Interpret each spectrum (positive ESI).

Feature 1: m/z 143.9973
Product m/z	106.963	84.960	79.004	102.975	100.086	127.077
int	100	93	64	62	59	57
Reads as inorganic or metal-containing ion. A better scan would help confirm this. Estimated probability 0.59. Observed at 1.2 min.

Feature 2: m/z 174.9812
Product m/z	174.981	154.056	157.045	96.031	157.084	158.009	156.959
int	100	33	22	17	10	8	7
Reads as inorganic or metal-containing ion. A better scan would help confirm this. Estimated probability 0.66. Observed at 1.0 min.

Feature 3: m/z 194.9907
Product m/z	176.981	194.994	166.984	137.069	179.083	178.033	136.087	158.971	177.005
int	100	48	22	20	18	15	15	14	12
Composition C6H4NaO6+; not identified further. A better scan would help confirm this. Estimated probability 0.97. Observed at 1.2 min.
Candidates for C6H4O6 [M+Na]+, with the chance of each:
Tetrahydroxyquinone, O=C1C(O)=C(O)C(=O)C(O)=C1O, p=0.13
3,5-dihydroxy-4-oxo-4H-pyran-2-carboxylic acid, O=C(O)c1occ(O)c(=O)c1O, p=0.08
other, p=0.79

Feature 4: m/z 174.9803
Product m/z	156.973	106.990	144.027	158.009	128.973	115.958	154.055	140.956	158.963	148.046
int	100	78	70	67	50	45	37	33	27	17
Reads as inorganic or metal-containing ion. A better scan would help confirm this. Estimated probability 0.69. Observed at 1.6 min.

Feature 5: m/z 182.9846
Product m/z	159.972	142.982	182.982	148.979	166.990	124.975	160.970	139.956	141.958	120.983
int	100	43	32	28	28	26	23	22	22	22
Reads as inorganic or metal-containing ion. A better scan would help confirm this. Estimated probability 0.77. Observed at 1.2 min.

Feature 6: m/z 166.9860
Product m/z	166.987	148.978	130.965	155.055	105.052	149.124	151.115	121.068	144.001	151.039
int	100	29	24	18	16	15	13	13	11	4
Reads as inorganic or metal-containing ion. A better scan would help confirm this. Estimated probability 0.76. Observed at 1.2 min.

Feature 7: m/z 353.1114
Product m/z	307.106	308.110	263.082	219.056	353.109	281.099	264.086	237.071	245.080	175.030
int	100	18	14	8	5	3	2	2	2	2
annotation	C18H15N2O3+ loss of CH2O2	-	C16H11N2O2+ loss of C3H6O3	-	-	-	-	-	-	-
Ion formula probably C19H17N2O5+. A better scan would help confirm this. Estimated probability 0.69. Observed at 1.5 min.

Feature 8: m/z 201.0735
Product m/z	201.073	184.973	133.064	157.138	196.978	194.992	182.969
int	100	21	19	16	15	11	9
Reads as inorganic or metal-containing ion. A better scan would help confirm this. Estimated probability 0.78. Observed at 1.7 min.

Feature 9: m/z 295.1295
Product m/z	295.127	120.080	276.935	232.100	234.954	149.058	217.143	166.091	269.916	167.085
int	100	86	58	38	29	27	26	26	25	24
Composition C14H19N2O5+; not identified further. A better scan would help confirm this. Much of the strong signal is not assigned to this ion. Observed at 1.9 min.

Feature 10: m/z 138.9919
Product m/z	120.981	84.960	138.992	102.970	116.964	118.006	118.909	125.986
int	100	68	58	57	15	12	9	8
Reads as calcium adduct ion (CaCH7O5+). Estimated probability 0.79. Observed at 1.0 min.

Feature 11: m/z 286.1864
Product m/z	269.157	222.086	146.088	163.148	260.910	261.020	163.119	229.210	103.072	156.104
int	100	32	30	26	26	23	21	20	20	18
Composition C11H28NO7+; not identified further. A better scan would help confirm this. Observed at 1.6 min.

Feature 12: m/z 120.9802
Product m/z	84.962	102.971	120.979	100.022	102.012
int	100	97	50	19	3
Reads as calcium adduct ion (CaCH5O4+). A better scan would help confirm this. Estimated probability 0.80. Observed at 1.0 min.

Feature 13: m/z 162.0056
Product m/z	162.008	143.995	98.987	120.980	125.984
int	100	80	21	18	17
Reads as inorganic or metal-containing ion. A better scan would help confirm this. Estimated probability 0.71. Observed at 1.7 min.

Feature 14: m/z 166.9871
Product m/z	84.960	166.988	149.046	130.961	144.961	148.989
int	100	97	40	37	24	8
Reads as inorganic or metal-containing ion. A better scan would help confirm this. Estimated probability 0.69. Observed at 1.8 min.

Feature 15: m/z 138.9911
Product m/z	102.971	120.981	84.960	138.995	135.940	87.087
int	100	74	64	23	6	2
Reads as calcium adduct ion (CaCH7O5+). Estimated probability 0.79. Observed at 1.6 min.

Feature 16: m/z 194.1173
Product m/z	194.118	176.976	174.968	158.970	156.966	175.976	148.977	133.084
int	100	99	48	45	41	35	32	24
Composition C11H16NO2+; not identified further. A better scan would help confirm this. Much of the strong signal is not assigned to this ion. Observed at 1.8 min.

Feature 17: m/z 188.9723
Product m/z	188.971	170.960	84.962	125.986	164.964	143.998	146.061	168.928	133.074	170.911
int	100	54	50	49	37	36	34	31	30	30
Reads as inorganic or metal-containing ion. A better scan would help confirm this. Estimated probability 0.73. Observed at 1.1 min.

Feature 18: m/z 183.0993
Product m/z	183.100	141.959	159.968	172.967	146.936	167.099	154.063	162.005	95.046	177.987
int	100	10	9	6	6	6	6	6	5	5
Reads as inorganic or metal-containing ion. A better scan would help confirm this. Estimated probability 0.78. Observed at 1.4 min.

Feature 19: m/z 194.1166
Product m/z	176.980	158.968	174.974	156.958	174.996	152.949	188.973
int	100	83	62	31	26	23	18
Ion formula probably C11H16NO2+. Much of the strong signal is not assigned to this ion. Observed at 1.2 min.

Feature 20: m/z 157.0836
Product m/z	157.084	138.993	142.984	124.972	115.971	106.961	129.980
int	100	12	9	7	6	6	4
Reads as inorganic or metal-containing ion. A better scan would help confirm this. Estimated probability 0.73. Observed at 1.2 min.

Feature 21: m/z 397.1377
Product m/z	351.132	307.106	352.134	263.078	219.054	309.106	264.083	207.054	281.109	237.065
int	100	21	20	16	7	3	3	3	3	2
Mass differences fit CH2O2 to 351.132. Candidate ion formulas, none certain: C21H21N2O6+ 0.38. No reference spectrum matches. Observed at 1.9 min.

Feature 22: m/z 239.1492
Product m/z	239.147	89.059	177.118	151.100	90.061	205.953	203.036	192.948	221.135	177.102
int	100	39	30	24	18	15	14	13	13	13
Composition C10H23O6+; not identified further. A better scan would help confirm this. Observed at 1.8 min.

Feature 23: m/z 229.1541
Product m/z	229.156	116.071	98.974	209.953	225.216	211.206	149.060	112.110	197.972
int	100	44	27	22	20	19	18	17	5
Composition C11H21N2O3+; not identified further. A better scan would help confirm this. Observed at 1.7 min.

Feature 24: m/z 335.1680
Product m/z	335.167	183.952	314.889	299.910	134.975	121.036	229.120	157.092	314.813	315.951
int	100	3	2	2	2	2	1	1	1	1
Composition C13H28NaO8+; not identified further. Another ion of the same compound would help confirm this. Observed at 1.8 min.

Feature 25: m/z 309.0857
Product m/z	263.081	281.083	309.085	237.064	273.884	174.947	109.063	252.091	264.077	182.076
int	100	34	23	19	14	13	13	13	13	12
annotation	C16H11N2O2+ loss of CH2O2	-	C17H13N2O4+ (precursor)	C14H9N2O2+ loss of C3H4O2	-	-	-	-	-	-
Likely formula C17H12N2O4 ([M+H]+, ion C17H13N2O4+). A better scan would help confirm this. Estimated probability 0.75. Observed at 0.9 min.
Candidates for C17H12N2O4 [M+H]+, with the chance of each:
Flazin, O=C(O)c1cc2c([nH]c3ccccc32)c(-c2ccc(CO)o2)n1, p=0.35
other, p=0.65

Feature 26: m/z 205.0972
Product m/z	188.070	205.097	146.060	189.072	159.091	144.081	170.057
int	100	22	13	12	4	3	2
annotation	C11H10NO2+ loss of NH3	C11H13N2O2+ (precursor)	C9H8NO+ loss of C2H5NO	-	-	-	-
[M+H]+ of C11H12N2O2, probably Tryptophan, NC(Cc1c[nH]c2ccccc12)C(=O)O. Class: Indoles and derivatives. Estimated probability 0.83. Observed at 1.1 min.
Candidates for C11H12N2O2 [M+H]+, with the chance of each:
Tryptophan, NC(Cc1c[nH]c2ccccc12)C(=O)O, p=0.83
other, p=0.17

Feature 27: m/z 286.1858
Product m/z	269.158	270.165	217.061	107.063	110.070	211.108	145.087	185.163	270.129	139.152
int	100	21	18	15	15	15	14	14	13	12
Composition C11H28NO7+; not identified further. A better scan would help confirm this. Observed at 1.0 min.

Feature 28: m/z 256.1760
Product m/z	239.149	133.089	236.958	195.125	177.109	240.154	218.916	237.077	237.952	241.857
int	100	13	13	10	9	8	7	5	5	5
annotation	C10H23O6+ loss of NH3	-	-	C8H19O5+ (*OCCOCCOCCOCCO)	-	-	-	-	-	-
[M+NH4]+ of C10H22O6, probably pentaethylene glycol, OCCOCCOCCOCCOCCO. A better scan would help confirm this. Estimated probability 0.82. Observed at 1.8 min.
Candidates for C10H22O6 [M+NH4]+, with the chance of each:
pentaethylene glycol, OCCOCCOCCOCCOCCO, p=0.82
other, p=0.18

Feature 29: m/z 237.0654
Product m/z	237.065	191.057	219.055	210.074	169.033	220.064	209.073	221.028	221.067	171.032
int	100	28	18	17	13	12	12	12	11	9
Ion formula probably C14H9N2O2+. A better scan would help confirm this. Observed at 0.9 min.

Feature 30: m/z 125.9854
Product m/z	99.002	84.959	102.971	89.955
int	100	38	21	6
Reads as inorganic or metal-containing ion. A better scan would help confirm this. Estimated probability 0.76. Observed at 1.7 min.

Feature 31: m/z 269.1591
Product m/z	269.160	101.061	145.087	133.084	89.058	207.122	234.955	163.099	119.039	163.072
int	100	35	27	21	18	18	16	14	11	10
Composition C11H25O7+; not identified further. A better scan would help confirm this. Observed at 1.5 min.

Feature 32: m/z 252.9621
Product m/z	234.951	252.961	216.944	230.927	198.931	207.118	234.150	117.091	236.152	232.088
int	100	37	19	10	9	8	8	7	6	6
Reads as inorganic or metal-containing ion. Estimated probability 0.80. Observed at 0.9 min.

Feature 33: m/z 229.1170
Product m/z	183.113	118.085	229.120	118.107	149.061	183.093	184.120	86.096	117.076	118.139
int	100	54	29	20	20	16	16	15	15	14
annotation	C9H15N2O2+ loss of CH2O2	C5H12NO2+ loss of C5H5NO2	C10H17N2O4+ (precursor)	-	C9H9O2+ loss of CH8N2O2	-	-	C5H12N+ loss of C5H5NO4	-	-
[M+H]+ of C10H16N2O4; a weak lead is Pyroglutamylvaline, CC(C)C(NC(=O)C1CCC(=O)N1)C(=O)O or something close to it. Estimated probability 0.54. Observed at 1.3 min.
Candidates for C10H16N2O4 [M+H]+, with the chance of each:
Pyroglutamylvaline, CC(C)C(NC(=O)C1CCC(=O)N1)C(=O)O, p=0.54
other, p=0.46

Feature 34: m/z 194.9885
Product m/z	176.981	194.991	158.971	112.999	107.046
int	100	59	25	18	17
Reads as inorganic or metal-containing ion. Estimated probability 0.80. Observed at 1.7 min.

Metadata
Organism: Homo sapiens
Mass spectrometer: maXis
Material: facial skin swab
Clinical group: healthy
Method: C18 reverse phase, ESI positive, maXis
Extract: ethanol-water 1:1
Project: Shiseido skin samples
